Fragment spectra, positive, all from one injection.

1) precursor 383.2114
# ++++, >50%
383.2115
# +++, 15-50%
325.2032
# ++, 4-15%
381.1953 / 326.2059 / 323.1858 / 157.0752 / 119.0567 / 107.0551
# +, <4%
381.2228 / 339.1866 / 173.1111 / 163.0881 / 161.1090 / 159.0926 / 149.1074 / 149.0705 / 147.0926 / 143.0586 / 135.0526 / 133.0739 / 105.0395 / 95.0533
Low-mass fragments fit 149.1074 C9H13N2+, 149.0705 C8H9N2O+. tR 5.4 min.

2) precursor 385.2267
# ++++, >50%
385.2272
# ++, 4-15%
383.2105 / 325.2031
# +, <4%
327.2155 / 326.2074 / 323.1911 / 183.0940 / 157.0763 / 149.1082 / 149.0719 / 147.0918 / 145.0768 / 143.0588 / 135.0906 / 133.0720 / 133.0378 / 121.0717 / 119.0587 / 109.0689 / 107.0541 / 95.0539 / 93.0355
Low-mass fragments fit 157.0763 C10H9N2+. tR 5.4 min.

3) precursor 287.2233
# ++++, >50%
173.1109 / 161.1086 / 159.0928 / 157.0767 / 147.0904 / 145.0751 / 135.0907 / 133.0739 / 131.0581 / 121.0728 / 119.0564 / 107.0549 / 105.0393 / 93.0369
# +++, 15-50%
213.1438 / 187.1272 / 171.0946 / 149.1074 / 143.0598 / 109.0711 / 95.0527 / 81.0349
Low-mass fragments fit 149.1074 C9H13N2+, 143.0598 C9H7N2+. tR 5.4 min.

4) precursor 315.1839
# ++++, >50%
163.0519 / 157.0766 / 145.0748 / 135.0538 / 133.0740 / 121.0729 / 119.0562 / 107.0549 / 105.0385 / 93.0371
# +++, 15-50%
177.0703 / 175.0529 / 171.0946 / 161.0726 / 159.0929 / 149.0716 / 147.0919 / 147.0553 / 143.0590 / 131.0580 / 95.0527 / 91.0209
Low-mass fragments fit 157.0766 C10H9N2+. tR 5.5 min.

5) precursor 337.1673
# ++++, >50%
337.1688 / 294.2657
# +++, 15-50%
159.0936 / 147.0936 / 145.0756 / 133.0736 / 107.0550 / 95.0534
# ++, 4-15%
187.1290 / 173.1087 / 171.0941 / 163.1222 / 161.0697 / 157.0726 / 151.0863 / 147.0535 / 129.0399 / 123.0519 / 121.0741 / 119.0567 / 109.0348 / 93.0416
Low-mass fragments fit 151.0863 C8H11N2O+, 145.0756 C9H9N2+. tR 5.5 min.

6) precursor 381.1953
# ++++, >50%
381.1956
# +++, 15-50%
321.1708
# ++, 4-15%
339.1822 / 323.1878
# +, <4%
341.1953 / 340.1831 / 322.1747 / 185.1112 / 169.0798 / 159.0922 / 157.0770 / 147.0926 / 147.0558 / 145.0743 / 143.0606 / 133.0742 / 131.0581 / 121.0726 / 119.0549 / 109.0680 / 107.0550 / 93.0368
Best ion formula, uncertain: C19H22FN8+. This scan alone may not settle the call. tR 5.5 min.

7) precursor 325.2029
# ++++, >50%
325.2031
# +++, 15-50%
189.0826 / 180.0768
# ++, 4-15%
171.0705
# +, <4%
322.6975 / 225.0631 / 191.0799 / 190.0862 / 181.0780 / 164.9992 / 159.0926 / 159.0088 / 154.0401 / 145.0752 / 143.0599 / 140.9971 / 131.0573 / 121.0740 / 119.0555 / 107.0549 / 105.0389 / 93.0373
Low-mass fragments fit 143.0599 C9H7N2+. tR 5.6 min.

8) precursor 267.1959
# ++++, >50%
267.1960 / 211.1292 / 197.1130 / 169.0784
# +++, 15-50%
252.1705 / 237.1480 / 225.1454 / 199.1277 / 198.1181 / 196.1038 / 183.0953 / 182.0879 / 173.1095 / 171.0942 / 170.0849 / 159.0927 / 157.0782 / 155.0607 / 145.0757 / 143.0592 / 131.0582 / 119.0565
Not annotated. tR 5.6 min.

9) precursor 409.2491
# ++++, >50%
211.0751 [C14H11O2+]
# +++, 15-50%
409.2498 [C25H33N2O3+ (precursor)] / 128.0429
# ++, 4-15%
391.2385 [C25H31N2O2+] / 323.1711 / 221.1331 [C17H17+] / 212.0792 / 193.0625 / 124.9928 / 111.0144
Best ion formula, uncertain: C25H33N2O3+. tR 5.7 min.

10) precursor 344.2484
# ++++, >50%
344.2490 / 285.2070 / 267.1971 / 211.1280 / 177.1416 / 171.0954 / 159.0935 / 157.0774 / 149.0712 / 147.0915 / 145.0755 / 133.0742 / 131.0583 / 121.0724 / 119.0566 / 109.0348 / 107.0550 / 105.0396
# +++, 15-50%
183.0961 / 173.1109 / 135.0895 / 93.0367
Unknown. tR 5.7 min.

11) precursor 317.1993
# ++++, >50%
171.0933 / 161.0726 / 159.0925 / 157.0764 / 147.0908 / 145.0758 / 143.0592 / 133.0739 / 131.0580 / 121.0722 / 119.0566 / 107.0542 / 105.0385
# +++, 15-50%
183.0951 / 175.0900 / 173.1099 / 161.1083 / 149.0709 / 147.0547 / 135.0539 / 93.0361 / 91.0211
Low-mass fragments fit 157.0764 C10H9N2+, 145.0758 C9H9N2+. tR 5.7 min.

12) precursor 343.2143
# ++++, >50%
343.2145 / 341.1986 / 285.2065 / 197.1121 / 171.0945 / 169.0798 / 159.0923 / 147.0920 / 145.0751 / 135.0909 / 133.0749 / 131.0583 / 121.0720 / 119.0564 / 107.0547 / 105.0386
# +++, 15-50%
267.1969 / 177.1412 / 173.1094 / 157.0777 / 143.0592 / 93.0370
Unknown. tR 5.7 min.

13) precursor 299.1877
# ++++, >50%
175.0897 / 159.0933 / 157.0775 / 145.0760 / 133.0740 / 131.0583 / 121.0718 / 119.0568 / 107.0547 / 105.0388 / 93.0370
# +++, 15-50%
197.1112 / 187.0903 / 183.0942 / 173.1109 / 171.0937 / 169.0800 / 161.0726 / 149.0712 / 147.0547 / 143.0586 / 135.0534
Low-mass fragments fit 145.0760 C9H9N2+. tR 5.8 min.

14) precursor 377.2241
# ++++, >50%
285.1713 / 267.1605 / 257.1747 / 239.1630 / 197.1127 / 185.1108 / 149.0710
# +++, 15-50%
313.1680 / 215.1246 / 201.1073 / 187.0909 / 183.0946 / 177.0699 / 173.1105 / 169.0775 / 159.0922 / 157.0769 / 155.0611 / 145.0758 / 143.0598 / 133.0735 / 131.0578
Low-mass fragments fit 145.0758 C9H9N2+, 143.0598 C9H7N2+. tR 5.8 min.

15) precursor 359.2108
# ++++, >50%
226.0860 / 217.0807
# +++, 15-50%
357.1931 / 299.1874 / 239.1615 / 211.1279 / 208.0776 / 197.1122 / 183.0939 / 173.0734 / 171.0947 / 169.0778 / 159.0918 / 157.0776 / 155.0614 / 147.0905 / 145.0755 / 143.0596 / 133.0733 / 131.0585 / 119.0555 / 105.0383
Low-mass fragments fit 145.0755 C9H9N2+. tR 5.8 min.

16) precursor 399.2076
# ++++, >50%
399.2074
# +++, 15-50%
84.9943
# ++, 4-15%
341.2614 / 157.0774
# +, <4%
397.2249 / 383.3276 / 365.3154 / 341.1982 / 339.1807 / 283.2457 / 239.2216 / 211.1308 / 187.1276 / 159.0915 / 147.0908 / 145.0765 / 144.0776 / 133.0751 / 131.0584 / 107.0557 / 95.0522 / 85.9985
Low-mass fragments fit 145.0765 C9H9N2+. tR 5.9 min.

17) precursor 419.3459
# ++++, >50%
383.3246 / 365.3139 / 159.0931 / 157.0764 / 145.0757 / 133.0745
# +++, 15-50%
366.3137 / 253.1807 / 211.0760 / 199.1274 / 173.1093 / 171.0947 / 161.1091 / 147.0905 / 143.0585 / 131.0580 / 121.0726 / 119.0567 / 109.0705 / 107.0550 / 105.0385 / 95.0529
Precursor loses 2 H2O to 383.3246, 3 H2O to 365.3139. Low-mass fragments fit 157.0764 C10H9N2+, 145.0757 C9H9N2+. tR 5.9 min.

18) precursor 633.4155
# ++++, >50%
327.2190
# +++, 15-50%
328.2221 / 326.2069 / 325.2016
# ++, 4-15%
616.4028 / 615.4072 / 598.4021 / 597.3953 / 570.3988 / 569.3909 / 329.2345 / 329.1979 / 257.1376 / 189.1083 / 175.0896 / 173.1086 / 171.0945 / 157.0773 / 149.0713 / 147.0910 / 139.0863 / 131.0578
The ion is C40H57O6+. This ion alone may not settle the call. tR 5.9 min.

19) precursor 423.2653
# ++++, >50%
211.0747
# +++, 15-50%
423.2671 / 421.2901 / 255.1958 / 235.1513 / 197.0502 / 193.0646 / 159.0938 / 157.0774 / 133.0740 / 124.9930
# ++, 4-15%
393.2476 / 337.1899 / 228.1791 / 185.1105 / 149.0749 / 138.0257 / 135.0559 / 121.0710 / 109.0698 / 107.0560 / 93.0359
C26H35N2O3+; most likely C26H34N2O3 as [M+H]+. No structure assigned. Much of the strong signal is not assigned to this ion. tR 5.9 min.

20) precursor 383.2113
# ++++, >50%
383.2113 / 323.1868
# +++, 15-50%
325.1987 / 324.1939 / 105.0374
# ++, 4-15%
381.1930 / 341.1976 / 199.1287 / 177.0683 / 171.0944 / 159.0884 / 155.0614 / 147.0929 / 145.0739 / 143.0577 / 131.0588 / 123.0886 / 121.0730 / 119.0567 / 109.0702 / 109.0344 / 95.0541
Not annotated. tR 6.0 min.

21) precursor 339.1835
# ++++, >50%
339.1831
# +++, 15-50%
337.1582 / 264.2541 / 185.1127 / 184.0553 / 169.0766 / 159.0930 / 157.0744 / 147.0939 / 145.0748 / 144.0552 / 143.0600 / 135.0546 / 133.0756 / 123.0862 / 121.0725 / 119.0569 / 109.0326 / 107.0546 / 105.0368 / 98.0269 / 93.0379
Low-mass fragments fit 169.0766 C11H9N2+, 143.0600 C9H7N2+. tR 6.0 min.

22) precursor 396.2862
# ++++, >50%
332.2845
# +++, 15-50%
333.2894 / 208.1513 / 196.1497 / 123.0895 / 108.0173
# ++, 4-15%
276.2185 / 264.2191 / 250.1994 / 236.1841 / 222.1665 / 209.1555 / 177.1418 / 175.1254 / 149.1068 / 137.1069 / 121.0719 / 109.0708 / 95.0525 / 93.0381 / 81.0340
Low-mass fragments fit 149.1068 C9H13N2+, 137.1069 C8H13N2+, 81.0340 C5H5O+. tR 6.1 min.

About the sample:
Sample origin: Sarcophyton trocheliophorum
MS platform: maXis
Preparation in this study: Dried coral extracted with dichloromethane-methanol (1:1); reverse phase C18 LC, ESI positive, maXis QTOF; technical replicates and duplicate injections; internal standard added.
Sample metadata: latitude and longitude as deposited: 7.27 N, 134.53 E; setting: Short Drop-Off; material: soft coral crude extract; method: C18 reverse phase, ESI positive, maXis; extract: dichloromethane-methanol (1:1)
Study: Sarcophyton coral samples from Palau
MassIVE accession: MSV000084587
